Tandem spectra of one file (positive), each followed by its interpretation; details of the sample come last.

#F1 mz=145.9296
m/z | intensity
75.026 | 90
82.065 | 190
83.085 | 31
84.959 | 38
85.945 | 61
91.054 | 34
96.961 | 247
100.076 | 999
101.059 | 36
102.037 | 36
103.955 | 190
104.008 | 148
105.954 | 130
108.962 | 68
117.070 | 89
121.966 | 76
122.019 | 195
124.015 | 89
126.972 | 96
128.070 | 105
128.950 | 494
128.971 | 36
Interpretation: Reads as iron adduct ion (FeC2H2O4+). (p = 0.97). RT = 6.3 min

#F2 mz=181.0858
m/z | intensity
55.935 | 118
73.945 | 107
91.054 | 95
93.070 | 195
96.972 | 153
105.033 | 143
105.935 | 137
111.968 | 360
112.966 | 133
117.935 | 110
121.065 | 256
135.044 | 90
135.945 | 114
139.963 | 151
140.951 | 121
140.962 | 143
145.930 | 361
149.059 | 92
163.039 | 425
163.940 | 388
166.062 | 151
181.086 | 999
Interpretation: Ion C10H13O3+, likely [M+H]+ of C10H12O3; structure open. Some main peaks are unassigned, so the spectrum may be mixed. RT = 6.3 min

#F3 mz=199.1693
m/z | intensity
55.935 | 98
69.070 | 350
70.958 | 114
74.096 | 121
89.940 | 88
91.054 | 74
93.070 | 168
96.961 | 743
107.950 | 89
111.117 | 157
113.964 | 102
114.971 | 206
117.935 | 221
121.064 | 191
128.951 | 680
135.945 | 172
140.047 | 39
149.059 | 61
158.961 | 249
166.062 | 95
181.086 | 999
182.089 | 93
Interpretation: Ion C12H23O2+, likely [M+H]+ of C12H22O2; structure open. Some main peaks are unassigned, so the spectrum may be mixed. RT = 6.3 min

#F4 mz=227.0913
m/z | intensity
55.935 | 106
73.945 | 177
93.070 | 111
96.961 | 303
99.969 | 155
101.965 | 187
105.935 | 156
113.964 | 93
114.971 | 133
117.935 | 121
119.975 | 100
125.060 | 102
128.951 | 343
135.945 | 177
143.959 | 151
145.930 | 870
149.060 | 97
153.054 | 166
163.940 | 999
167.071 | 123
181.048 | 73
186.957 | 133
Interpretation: Ion C11H15O5+, likely [M+H]+ of C11H14O5; structure open. Some main peaks are unassigned, so the spectrum may be mixed. RT = 6.3 min

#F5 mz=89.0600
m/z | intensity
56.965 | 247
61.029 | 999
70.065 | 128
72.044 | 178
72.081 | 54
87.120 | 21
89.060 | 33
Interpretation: Neutral losses: C2H4 to 61.029. Low-mass fragments fit 61.029 C2H5O2+. RT = 6.3 min

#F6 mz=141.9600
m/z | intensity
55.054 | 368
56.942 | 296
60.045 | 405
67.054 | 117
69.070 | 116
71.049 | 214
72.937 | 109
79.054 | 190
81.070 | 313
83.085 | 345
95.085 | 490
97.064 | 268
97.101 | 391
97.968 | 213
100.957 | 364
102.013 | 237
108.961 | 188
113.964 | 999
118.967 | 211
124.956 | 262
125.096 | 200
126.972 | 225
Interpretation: Not annotated. RT = 6.3 min

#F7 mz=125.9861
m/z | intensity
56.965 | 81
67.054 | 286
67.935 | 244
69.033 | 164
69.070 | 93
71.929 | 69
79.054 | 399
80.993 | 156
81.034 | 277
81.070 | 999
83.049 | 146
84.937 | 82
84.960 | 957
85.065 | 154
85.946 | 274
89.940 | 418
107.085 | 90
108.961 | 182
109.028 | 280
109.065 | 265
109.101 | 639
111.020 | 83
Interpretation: Unassigned. RT = 6.3 min

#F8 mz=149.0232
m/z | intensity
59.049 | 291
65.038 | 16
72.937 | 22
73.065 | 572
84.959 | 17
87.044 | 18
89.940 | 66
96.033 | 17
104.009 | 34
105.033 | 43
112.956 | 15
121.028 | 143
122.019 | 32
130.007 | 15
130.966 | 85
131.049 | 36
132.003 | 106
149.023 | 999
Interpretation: Ion formula probably C8H5O3+. A better scan would help confirm this. RT = 6.3 min

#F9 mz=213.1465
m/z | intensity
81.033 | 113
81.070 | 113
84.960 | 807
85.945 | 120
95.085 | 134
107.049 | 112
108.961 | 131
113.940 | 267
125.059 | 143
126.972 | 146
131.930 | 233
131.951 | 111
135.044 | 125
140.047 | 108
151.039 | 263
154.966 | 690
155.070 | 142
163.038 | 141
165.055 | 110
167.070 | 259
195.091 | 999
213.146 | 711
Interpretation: Ion formula probably C10H22NaO3+. Another ion of the same compound would help confirm this. Some main peaks are unassigned, so the spectrum may be mixed. RT = 6.3 min

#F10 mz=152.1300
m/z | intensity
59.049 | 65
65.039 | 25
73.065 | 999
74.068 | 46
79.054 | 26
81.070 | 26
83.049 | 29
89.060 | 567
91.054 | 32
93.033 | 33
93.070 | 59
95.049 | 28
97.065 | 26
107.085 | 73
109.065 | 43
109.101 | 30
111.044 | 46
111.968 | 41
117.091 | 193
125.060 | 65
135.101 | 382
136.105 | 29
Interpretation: Low-mass fragments fit 107.085 C8H11+, 93.070 C7H9+. RT = 6.3 min

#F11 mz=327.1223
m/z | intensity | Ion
75.026 | 388 | 
98.984 | 999 | 
117.073 | 33 | 
123.044 | 160 | C7H7O2+
137.060 | 450 | C8H9O2+ (loss of C11H10O3)
147.043 | 37 | 
153.055 | 46 | C8H9O3+ (loss of C11H10O2)
165.055 | 290 | C9H9O3+ (loss of C10H10O2)
173.060 | 302 | C11H9O2+ (loss of C8H10O3)
175.075 | 149 | C11H11O2+ (loss of C8H8O3)
187.075 | 46 | C12H11O2+ (loss of C7H8O3)
203.070 | 129 | C12H11O3+ (loss of C7H8O2)
231.079 | 59 | C17H11O+ (loss of C2H8O4)
231.866 | 33 | 
233.036 | 71 | 
249.091 | 141 | C17H13O2+ (loss of C2H6O3)
257.082 | 53 | C15H13O4+ (loss of C4H6O)
265.086 | 116 | C17H13O3+ (loss of C2H6O2)
277.086 | 288 | C18H13O3+ (loss of CH6O2)
286.218 | 52 | 
294.089 | 43 | 
309.111 | 131 | C19H17O4+ (loss of H2O)
Interpretation: Composition C19H19O5+; not identified further. (p = 0.98). RT = 6.4 min

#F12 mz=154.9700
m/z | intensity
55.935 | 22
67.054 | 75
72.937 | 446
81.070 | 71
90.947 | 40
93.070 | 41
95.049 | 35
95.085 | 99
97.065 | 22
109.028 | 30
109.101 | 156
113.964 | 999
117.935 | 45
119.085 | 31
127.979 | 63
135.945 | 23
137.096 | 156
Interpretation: Reads as inorganic or metal-containing ion. (p = 0.80). RT = 6.4 min

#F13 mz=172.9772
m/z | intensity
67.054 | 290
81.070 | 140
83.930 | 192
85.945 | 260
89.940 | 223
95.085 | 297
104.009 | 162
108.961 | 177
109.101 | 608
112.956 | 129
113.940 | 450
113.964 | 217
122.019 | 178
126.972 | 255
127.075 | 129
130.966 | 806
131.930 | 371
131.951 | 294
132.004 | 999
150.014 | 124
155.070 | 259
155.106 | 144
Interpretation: Reads as iron adduct ion (FeC4H7NO3+). (p = 0.96). RT = 6.4 min

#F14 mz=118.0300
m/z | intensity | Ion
56.942 | 20 | 
59.049 | 71 | C3H7O+ (loss of CHNS)
72.081 | 22 | 
75.026 | 999 | C3H7S+ (loss of HNCO)
76.025 | 132 | 
76.029 | 48 | 
77.005 | 46 | C2H5OS+ (loss of C2H3N)
77.023 | 70 | 
89.041 | 51 | 
89.060 | 77 | 
91.054 | 269 | 
92.052 | 52 | 
93.036 | 96 | 
Interpretation: Ion formula probably C4H8NOS+. (p = 0.84). RT = 6.4 min

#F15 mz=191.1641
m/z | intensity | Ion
57.070 | 200 | C4H9+ (loss of C6H14O3)
59.049 | 999 | C3H7O+ (loss of C7H16O2)
60.053 | 21 | 
73.065 | 103 | C4H9O+ (loss of C6H14O2)
101.060 | 122 | C5H9O2+ (loss of C5H14O)
105.963 | 321 | 
113.940 | 44 | 
119.049 | 50 | 
125.964 | 51 | 
131.951 | 25 | 
149.023 | 25 | 
149.952 | 161 | 
154.967 | 100 | 
174.055 | 47 | 
Interpretation: Ion C10H23O3+, likely [M+H]+ of C10H22O3; structure open. Likely class: Organooxygen compounds. (p = 0.82). RT = 6.4 min.
Candidates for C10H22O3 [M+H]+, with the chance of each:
1-(1-butoxypropan-2-yloxy)propan-2-ol, CCCCOCC(C)OCC(C)O 0.18
2-(2-butoxypropoxy)propan-1-ol, CCCCOC(C)COC(C)CO 0.05
something else 0.77

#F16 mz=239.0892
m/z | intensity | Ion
59.049 | 232 | C3H7O+ (loss of C9H8O4)
91.054 | 124 | C7H7+ (loss of C5H8O5)
103.076 | 29 | 
105.033 | 999 | C7H5O+ (loss of C5H10O4)
119.086 | 47 | C9H11+ (loss of C3H4O5)
131.049 | 116 | C9H7O+ (loss of C3H8O4)
137.061 | 32 | 
149.060 | 112 | C9H9O2+ (loss of C3H6O3)
151.038 | 35 | 
159.044 | 35 | 
161.059 | 36 | 
162.970 | 42 | 
163.075 | 844 | C10H11O2+ (loss of C2H4O3)
175.075 | 46 | C11H11O2+ (loss of CH2O2 + H2O)
191.071 | 49 | C11H11O3+ (loss of CH4O2)
224.739 | 32 | 
239.090 | 196 | C12H15O5+ (precursor)
Interpretation: Ion formula probably C12H15O5+. A better scan would help confirm this. (p = 0.55). RT = 6.4 min

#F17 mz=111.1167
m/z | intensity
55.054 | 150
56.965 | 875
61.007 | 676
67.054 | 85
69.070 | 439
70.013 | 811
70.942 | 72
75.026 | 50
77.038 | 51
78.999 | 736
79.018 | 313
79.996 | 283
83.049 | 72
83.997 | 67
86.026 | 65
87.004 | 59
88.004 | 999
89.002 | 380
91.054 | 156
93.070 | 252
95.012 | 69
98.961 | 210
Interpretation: Ion formula probably C8H15+. May be an in-source fragment. Some main peaks are unassigned, so the spectrum may be mixed. RT = 6.4 min

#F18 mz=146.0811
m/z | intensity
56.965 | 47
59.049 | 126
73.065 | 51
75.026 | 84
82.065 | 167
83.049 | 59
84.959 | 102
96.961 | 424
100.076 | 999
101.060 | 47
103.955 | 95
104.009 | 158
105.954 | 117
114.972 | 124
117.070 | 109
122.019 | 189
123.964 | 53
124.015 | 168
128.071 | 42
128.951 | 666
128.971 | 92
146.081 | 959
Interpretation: Ion C6H12NO3+, likely [M+H]+ of C6H11NO3; structure open. RT = 6.4 min

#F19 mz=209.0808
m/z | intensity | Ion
57.070 | 49 | C4H9+ (loss of C7H4O4)
59.049 | 587 | C3H7O+ (loss of C8H6O3)
73.065 | 86 | C4H9O+ (loss of C7H4O3)
84.960 | 999 | 
93.070 | 57 | C7H9+ (loss of C4H4O4)
101.060 | 194 | C5H9O2+ (loss of C6H4O2)
103.054 | 69 | C8H7+ (loss of C3H6O4)
107.086 | 49 | C8H11+ (loss of C3H2O4)
121.065 | 189 | C8H9O+ (loss of C3H4O3)
125.986 | 233 | 
131.049 | 365 | C9H7O+ (loss of C2H6O3)
135.044 | 48 | C8H7O2+ (loss of C3H6O2)
137.903 | 44 | 
145.017 | 49 | 
145.028 | 51 | C9H5O2+ (loss of C2H8O2)
149.060 | 273 | C9H9O2+ (loss of C2H4O2)
163.039 | 86 | C9H7O3+ (loss of C2H6O)
163.076 | 171 | C10H11O2+ (loss of CH2O2)
177.055 | 239 | C10H9O3+ (loss of CH4O)
191.033 | 62 | 
191.069 | 411 | C11H11O3+ (loss of H2O)
209.081 | 247 | C11H13O4+ (precursor)
Interpretation: Composition C11H13O4+; not identified further. (p = 1.00). RT = 6.4 min.
Candidates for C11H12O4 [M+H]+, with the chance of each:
Sinapaldehyde, COc1cc(C=CC=O)cc(OC)c1O 0.19
Methyl ferulate, COC(=O)C=Cc1ccc(O)c(OC)c1 0.06
something else 0.75

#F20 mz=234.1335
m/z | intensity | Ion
75.026 | 70 | 
83.049 | 29 | 
99.960 | 57 | 
100.112 | 98 | 
100.968 | 30 | 
101.060 | 75 | C5H9O2+ (loss of C5H11NO3)
111.044 | 204 | C6H7O2+ (loss of C4H13NO3)
113.964 | 75 | 
116.963 | 57 | 
117.971 | 53 | 
131.950 | 51 | 
144.994 | 71 | 
155.070 | 381 | C8H11O3+ (loss of C2H9NO2)
163.005 | 118 | 
163.976 | 29 | 
173.081 | 534 | C8H13O4+ (loss of C2H7NO)
189.021 | 336 | 
199.096 | 72 | C10H15O4+ (loss of H2O + NH3)
203.071 | 94 | 
207.031 | 143 | 
217.107 | 999 | C10H17O5+ (loss of NH3)
218.111 | 60 | 
Interpretation: Tentatively Lactone G (AA-DEG), O=C1CCCCC(=O)OCCOCCO1 (C10H16O5, [M+NH4]+). (p = 0.53). RT = 6.4 min.
Candidates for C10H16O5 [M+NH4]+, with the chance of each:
Lactone G (AA-DEG), O=C1CCCCC(=O)OCCOCCO1 0.53
something else 0.47

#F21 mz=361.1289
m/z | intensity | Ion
75.026 | 72 | 
105.034 | 65 | C7H5O+
123.044 | 60 | C7H7O2+
137.059 | 278 | C8H9O2+
163.038 | 225 | C9H7O3+ (loss of C10H14O4)
163.075 | 191 | C10H11O2+ (loss of C9H10O5)
175.074 | 65 | C11H11O2+ (loss of C8H10O5)
181.049 | 999 | C9H9O4+ (loss of C10H12O3)
223.075 | 63 | C15H11O2+ (loss of C4H10O5)
235.075 | 58 | C16H11O2+ (loss of C3H10O5)
237.089 | 76 | C16H13O2+ (loss of C3H8O5)
251.070 | 249 | C16H11O3+ (loss of C3H10O4)
263.071 | 623 | C17H11O3+ (loss of C2H10O4)
265.086 | 178 | C17H13O3+ (loss of C2H8O4)
274.903 | 54 | 
277.085 | 67 | C18H13O3+ (loss of CH8O4)
283.097 | 202 | C17H15O4+ (loss of C2H6O3)
293.080 | 58 | C18H13O4+ (loss of CH8O3)
294.090 | 54 | 
295.096 | 490 | C18H15O4+ (loss of CH6O3)
307.097 | 234 | C19H15O4+ (loss of 3 H2O)
343.117 | 57 | C19H19O6+ (loss of H2O)
Interpretation: Ion formula probably C19H21O7+. (p = 0.65). RT = 6.4 min

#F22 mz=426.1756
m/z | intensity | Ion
134.934 | 21 | 
137.060 | 112 | C8H9O2+
175.075 | 102 | C11H11O2+
187.075 | 999 | C12H11O2+
188.083 | 189 | 
189.090 | 25 | 
217.086 | 122 | C13H13O3+
218.094 | 38 | 
237.092 | 37 | 
267.101 | 92 | C17H15O3+ (loss of C3H13NO6)
269.080 | 49 | 
271.095 | 34 | 
295.096 | 30 | 
373.130 | 37 | 
390.329 | 26 | 
Interpretation: Ion formula probably C20H28NO9+. Another ion of the same compound would help confirm this. (p = 0.76). RT = 6.5 min

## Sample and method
The study covers: Bacteria, Fungi
Acquired on: Q Exactive Plus
Sample: material: wood shavings extract; extract: 50% methanol soak; method: reverse phase LC-MS/MS, Q Exactive Plus
Data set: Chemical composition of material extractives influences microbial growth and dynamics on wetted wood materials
Tags: metabolomics, built environment, wood
Accession: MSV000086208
